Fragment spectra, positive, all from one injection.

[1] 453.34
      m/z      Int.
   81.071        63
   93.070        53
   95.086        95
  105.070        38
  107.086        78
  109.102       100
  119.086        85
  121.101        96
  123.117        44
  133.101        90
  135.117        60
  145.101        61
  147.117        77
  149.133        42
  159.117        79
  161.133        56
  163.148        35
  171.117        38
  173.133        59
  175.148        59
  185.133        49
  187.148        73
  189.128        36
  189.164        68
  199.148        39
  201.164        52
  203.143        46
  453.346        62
By mass alone: 171.117 C13H15+, 119.086 C9H11+, 109.102 C8H13+, 107.086 C8H11+, 105.070 C8H9+, 95.086 C7H11+, 93.070 C7H9+, 81.071 C6H9+. Retention time: 292 s.

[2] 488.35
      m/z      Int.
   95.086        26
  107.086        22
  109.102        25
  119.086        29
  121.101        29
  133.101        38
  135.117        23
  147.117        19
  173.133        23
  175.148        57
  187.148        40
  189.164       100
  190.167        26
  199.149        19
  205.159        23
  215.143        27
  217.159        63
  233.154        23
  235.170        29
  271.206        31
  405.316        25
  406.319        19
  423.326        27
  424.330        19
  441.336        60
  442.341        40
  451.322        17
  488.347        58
By mass alone: 119.086 C9H11+, 109.102 C8H13+, 107.086 C8H11+, 95.086 C7H11+. Retention time: 291 s.

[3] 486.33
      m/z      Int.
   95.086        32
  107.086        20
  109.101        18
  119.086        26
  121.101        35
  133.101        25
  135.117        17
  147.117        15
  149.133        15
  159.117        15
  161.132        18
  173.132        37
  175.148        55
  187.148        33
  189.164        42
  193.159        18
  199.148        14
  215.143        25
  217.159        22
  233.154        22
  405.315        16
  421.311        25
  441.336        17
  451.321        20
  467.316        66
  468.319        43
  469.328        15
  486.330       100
Likely formula C30H44O5 ([M+H]+, ion C30H45O5+). What was isolated is the M+1 isotope of that ion. Estimated probability 0.77. Retention time: 293 s.

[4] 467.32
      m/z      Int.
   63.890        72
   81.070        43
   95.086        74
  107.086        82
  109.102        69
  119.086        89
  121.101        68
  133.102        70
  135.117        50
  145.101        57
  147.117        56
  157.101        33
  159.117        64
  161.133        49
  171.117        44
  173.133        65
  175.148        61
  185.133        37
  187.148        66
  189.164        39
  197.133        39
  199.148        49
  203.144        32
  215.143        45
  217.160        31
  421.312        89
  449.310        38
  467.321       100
By mass alone: 171.117 C13H15+, 157.101 C12H13+, 119.086 C9H11+, 109.102 C8H13+, 107.086 C8H11+, 95.086 C7H11+, 81.070 C6H9+. Retention time: 293 s.

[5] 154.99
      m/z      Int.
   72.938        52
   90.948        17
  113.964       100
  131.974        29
Reads as inorganic or metal-containing ion. Estimated probability 0.80. Retention time: 293 s.

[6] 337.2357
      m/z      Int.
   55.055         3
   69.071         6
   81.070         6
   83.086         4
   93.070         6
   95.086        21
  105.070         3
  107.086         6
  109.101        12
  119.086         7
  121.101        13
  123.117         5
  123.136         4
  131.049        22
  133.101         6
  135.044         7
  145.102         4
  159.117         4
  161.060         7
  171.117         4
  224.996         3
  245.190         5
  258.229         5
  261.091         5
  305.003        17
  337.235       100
By mass alone: 119.086 C9H11+, 109.101 C8H13+, 107.086 C8H11+, 105.070 C8H9+, 95.086 C7H11+, 93.070 C7H9+, 83.086 C6H11+, 81.070 C6H9+, 69.071 C5H9+, 55.055 C4H7+. Retention time: 292 s.

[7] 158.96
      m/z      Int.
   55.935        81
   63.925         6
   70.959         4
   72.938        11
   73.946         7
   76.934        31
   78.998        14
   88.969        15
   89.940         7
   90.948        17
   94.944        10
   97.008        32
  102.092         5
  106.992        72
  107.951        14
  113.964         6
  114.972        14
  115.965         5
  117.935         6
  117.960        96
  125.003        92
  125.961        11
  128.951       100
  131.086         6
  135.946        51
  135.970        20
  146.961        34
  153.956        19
Probably not a sample metabolite as such: calcium adduct ion, CaC4H2NO2Na+. Estimated probability 0.69. Retention time: 294 s.

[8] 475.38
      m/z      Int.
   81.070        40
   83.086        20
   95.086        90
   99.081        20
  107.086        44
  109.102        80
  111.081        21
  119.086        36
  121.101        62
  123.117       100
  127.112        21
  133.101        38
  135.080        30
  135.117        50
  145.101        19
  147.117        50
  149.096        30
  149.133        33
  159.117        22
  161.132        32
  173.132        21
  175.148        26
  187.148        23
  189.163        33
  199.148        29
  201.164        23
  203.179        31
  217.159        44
By mass alone: 119.086 C9H11+, 111.081 C7H11O+, 109.102 C8H13+, 107.086 C8H11+, 99.081 C6H11O+, 95.086 C7H11+, 83.086 C6H11+, 81.070 C6H9+. Retention time: 293 s.

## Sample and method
Sample origin: Euphorbiaceae
MS platform: Q-Exactive Plus
Preparation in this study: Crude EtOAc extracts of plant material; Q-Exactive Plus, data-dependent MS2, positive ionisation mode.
Method: Q-Exactive Plus, ddMS2, positive mode
Setting: New Caledonia
Extract: ethyl acetate
Material: plant crude extract
Dataset: New Caledonian Euphorbiaceae part1
